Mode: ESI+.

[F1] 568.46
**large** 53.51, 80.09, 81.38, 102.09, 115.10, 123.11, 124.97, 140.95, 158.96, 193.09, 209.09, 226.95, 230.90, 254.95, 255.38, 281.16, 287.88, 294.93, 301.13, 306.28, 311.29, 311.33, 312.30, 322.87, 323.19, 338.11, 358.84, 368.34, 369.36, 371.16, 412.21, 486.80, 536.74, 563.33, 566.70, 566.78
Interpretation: Tentative composition C33H62NO6+. The call may need more than this one scan. Eluted at 7.3 min.

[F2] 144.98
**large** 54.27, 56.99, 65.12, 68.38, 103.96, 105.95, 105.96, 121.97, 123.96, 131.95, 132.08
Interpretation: Tentative composition C5H2N2NaS+. The call may need more than this one scan. Eluted at 7.5 min.

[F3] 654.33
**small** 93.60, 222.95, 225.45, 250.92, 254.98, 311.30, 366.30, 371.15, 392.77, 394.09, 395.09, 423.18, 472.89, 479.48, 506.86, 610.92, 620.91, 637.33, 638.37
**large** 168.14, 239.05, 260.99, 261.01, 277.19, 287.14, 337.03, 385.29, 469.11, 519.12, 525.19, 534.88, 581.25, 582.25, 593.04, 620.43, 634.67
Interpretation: Tentative composition C33H54NO8P2+. The call may need more than this one scan. Eluted at 8.0 min.

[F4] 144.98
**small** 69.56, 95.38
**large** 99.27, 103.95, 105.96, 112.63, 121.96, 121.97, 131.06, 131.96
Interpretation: Tentative composition C2H7ClO3P+. The call may need more than this one scan. Eluted at 8.7 min.

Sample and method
Study organism: Actinomyces
Acquired on: maXis
Project: ICBG Stuffs Upload
